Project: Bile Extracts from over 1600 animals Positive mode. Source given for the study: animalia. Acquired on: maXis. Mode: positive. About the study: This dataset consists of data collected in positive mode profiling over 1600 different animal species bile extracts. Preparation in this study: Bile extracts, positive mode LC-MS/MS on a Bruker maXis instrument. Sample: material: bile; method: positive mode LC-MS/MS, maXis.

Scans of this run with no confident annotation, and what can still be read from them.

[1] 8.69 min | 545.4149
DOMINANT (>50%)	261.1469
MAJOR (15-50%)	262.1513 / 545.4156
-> Best ion formula, uncertain: C32H58NaO5+.

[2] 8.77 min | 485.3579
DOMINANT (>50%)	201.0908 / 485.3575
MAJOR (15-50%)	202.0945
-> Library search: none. Formula candidates: C26H49N2O6+, score 0.18.

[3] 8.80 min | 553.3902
DOMINANT (>50%)	313.1790 [C15H30NaO3S+]
MAJOR (15-50%)	314.1849 / 553.3887 [precursor]
MINOR (4-15%)	263.1983 / 550.4149
-> C30H58NaO5S+; most likely C30H58O5S as [M+Na]+. No structure assigned.
Possible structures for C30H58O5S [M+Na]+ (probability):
  Didodecyl 3,3'-sulphinylbispropionate, CCCCCCCCCCCCOC(=O)CC[S+]([O-])CCC(=O)OCCCCCCCCCCCC 0.37
  other 0.63

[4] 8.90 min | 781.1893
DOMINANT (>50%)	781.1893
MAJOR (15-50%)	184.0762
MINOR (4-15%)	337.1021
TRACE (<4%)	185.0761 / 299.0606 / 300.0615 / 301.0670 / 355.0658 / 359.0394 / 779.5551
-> Likely siloxane background ion. This scan alone may not settle the call.

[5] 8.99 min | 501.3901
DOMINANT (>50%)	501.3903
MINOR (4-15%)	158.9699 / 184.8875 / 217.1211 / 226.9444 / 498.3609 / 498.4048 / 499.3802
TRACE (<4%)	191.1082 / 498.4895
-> Best ion formula, uncertain: C30H54NaO4+. This scan alone may not settle the call.

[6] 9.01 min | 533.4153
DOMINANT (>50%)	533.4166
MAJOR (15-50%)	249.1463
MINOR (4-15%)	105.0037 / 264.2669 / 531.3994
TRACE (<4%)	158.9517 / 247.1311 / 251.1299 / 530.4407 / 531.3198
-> Best ion formula, uncertain: C31H58NaO5+. This scan alone may not settle the call.

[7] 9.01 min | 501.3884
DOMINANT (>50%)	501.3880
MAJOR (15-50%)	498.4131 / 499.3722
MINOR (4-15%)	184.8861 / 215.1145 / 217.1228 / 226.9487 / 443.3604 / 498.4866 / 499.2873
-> Best ion formula, uncertain: C30H54NaO4+. This scan alone may not settle the call.

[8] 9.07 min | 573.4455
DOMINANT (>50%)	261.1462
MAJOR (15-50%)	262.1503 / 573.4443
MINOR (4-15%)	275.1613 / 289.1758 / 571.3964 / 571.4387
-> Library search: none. Formula candidates: C31H61N2O7+, score 0.13.
